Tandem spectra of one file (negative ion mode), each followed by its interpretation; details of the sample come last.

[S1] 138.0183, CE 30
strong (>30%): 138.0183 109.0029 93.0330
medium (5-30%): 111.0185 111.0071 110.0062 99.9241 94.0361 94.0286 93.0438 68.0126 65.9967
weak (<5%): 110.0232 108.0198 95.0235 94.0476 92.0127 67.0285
C6H4NO3-; most likely C6H5NO3 as [M-H]-. No structure assigned. The spectrum may be mixed. RT = 12.3 min

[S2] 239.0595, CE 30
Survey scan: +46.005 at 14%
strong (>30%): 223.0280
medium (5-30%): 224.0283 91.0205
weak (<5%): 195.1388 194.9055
Candidate ion formulas, none certain: C9H11N4O2S- (score 0.75, explains 69%). If right, neutral C9H12N4O2S, [M-H]-. Assuming C9H11N4O2S-: fragments: 223.0280 C8H7N4O2S-, 91.0205 C3H7OS-. RT = 12.8 min

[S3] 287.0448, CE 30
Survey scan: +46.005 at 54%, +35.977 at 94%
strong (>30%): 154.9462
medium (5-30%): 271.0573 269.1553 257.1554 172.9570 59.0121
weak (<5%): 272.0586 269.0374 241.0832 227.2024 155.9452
Likely inorganic or metal-containing ion. Estimated probability 0.80. RT = 12.2 min

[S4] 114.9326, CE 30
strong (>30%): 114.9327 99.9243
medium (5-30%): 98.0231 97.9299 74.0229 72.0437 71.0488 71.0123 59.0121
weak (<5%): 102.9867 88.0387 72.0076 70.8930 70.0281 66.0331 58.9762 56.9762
Unassigned. The spectrum may be mixed. RT = 12.1 min

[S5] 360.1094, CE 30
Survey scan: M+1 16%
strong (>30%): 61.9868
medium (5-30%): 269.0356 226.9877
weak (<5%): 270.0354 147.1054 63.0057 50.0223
Candidate ion formulas, none certain: C15H22NO7S- (score 0.09, explains 89%). RT = 11.8 min

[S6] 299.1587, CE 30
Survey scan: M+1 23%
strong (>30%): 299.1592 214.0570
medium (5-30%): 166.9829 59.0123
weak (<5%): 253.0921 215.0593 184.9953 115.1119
Candidate ion formulas, none certain: C14H23N2O5- (score 0.19, explains 62%). Small ions: 59.0123 C2H3O2-. RT = 12.1 min

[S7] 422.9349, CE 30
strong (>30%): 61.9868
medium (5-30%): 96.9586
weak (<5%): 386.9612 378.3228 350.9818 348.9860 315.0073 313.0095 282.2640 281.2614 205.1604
Likely inorganic or metal-containing ion. Estimated probability 0.80. The spectrum may be mixed. RT = 12.5 min

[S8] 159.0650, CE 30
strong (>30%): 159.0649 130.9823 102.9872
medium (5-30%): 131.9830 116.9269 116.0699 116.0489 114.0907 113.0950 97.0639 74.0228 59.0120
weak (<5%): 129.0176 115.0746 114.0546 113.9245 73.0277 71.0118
Best ion formula, uncertain: C7H11O4-. The spectrum may be mixed. RT = 12.0 min

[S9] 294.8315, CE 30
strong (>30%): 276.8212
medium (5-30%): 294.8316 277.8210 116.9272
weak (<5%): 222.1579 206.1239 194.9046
Likely inorganic or metal-containing ion. Estimated probability 0.80. RT = 12.2 min

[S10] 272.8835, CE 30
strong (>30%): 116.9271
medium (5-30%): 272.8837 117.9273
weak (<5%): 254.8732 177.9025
Likely inorganic or metal-containing ion. Estimated probability 0.80. RT = 12.2 min

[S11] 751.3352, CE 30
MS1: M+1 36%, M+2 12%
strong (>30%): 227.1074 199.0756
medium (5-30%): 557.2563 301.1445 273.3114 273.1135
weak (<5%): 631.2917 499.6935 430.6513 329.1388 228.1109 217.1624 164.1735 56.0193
Candidate ion formulas, none certain: C34H55O18- (score 0.63, explains 76%); C41H51O13- (score 0.10, explains 76%); C35H59O13S2- (score 0.10, explains 80%). Assuming C34H55O18-: assigned ions: 631.2917 C30H47O14-, 557.2563 C27H41O12-, 227.1074 C15H15O2-, 199.0756 C13H11O2-. RT = 12.4 min

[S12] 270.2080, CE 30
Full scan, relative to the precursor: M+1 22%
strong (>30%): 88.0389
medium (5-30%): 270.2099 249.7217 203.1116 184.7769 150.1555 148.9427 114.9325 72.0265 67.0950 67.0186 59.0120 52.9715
Candidate ion formulas, none certain: C15H28NO3- (score 0.51, explains 39%). If right, neutral C15H29NO3, [M-H]-. Assuming C15H28NO3-: fragment formulas: 88.0389 C3H6NO2-, 67.0186 C4H3O-, 59.0120 C2H3O2-. RT = 12.0 min

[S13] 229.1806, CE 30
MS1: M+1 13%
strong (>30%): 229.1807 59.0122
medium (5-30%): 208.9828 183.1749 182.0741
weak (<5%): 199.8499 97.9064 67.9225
Best ion formula, uncertain: C13H25O3-. Estimated probability 0.76. RT = 12.2 min.
Fragment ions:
59.0122 C2H3O2- (loss of C11H22O)
183.1749 C12H23O- (loss of CH2O2)
229.1807 C13H25O3- precursor

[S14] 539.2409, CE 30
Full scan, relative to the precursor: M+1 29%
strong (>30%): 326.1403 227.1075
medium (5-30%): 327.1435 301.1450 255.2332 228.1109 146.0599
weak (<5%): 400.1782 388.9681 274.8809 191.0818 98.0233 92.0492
Candidate ion formulas, none certain: C22H39N2O13- (score 0.20, explains 94%). RT = 12.4 min

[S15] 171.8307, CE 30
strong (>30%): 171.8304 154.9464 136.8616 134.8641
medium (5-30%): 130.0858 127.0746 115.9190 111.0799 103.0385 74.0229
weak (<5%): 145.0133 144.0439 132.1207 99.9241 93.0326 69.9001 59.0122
Unknown. The spectrum may be mixed. RT = 12.2 min

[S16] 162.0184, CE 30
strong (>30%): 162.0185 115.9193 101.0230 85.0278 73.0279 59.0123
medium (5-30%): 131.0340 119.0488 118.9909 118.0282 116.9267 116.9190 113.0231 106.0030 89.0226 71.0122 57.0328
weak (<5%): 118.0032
No annotation. The spectrum may be mixed. RT = 11.8 min

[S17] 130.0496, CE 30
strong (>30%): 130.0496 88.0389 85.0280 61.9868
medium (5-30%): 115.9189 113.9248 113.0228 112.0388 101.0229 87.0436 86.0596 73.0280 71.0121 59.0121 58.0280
Best ion formula, uncertain: C5H8NO3-. This scan alone may not settle the call. Estimated probability 0.88. The spectrum may be mixed. RT = 12.7 min.
Fragment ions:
58.0280 C2H4NO- (loss of C3H4O2)
59.0121 C2H3O2- (loss of C3H5NO)
71.0121 C3H3O2- (loss of C2H5NO)
73.0280 C3H5O2- (loss of C2H3NO)
85.0280 C4H5O2- (loss of CH3NO)
86.0596 C4H8NO- (loss of CO2)
87.0436 C4H7O2- (loss of HNCO)
88.0389 C3H6NO2- (loss of C2H2O)
101.0229 C4H5O3- (loss of CH3N)
112.0388 C5H6NO2- (loss of H2O)
113.0228 C5H5O3- (loss of NH3)
130.0496 C5H8NO3- precursor

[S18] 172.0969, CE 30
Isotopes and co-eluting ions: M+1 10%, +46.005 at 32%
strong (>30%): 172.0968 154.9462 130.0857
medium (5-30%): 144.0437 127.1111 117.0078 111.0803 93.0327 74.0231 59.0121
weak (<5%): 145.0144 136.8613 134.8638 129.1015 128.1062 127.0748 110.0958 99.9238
C8H14NO3-; most likely C8H15NO3 as [M-H]-. No structure assigned. RT = 12.8 min

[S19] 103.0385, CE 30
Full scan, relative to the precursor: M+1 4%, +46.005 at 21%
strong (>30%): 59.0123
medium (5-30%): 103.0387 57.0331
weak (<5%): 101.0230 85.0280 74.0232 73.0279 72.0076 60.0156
Composition C4H7O3-; not identified further. This scan alone may not settle the call. Estimated probability 0.96. RT = 12.5 min.
Fragment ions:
57.0331 C3H5O- (loss of CH2O2)
59.0123 C2H3O2- (loss of C2H4O)
103.0387 C4H7O3- precursor

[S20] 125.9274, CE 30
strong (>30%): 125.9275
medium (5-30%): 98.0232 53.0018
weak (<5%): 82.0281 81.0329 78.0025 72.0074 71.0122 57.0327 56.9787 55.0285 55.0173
Unknown. The spectrum may be mixed. RT = 12.7 min

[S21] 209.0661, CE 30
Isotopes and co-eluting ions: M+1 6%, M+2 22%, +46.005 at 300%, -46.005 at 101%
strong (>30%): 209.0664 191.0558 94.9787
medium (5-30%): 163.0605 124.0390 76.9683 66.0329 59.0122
Composition C7H13O7-; not identified further. Another ion of the same compound would help confirm this. RT = 12.7 min

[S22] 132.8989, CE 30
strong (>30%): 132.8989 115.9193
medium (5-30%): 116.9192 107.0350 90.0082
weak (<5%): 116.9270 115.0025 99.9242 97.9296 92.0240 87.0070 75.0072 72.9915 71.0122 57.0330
Unknown. RT = 12.8 min

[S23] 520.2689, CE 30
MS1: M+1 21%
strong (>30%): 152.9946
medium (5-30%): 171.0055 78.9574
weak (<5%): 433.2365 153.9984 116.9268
Tentatively the lipid LPS 18:2 (C24H44NO9P, [M-H]-). Estimated probability 0.52. RT = 12.8 min.
Fragment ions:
78.9574 O3P-
152.9946 C3H6O5P-

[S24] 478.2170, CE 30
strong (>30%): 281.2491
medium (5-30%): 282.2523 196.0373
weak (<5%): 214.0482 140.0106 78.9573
Candidate ion formulas, none certain: C21H37NO9P- (score 0.50, explains 100%). If right, neutral C21H38NO9P, [M-H]-. The spectrum may be mixed. RT = 12.6 min

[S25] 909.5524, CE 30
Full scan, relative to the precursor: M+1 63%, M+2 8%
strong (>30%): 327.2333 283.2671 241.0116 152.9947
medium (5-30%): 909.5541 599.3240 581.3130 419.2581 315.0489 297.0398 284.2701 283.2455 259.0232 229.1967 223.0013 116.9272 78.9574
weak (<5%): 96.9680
Tentatively the lipid PI 40:6 (C49H83O13P, [M-H]-). Estimated probability 0.55. RT = 12.6 min.
Fragment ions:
78.9574 O3P-
152.9947 C3H6O5P-
229.1967 C17H25-
259.0232 C13H7O6-
297.0398 C16H9O6-
327.2333 C22H31O2-

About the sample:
Species: Mus musculus
MS platform: Thermo Q Exactive Orbitrap
Sample: strain: C57BL/6; time: day 21 after surgery; method: negative mode; material: kidney; treatment: unilateral ischemia-reperfusion (UIR); chromatography: Reversed phase; ACQUITY UPLC® HSS T3 column
Data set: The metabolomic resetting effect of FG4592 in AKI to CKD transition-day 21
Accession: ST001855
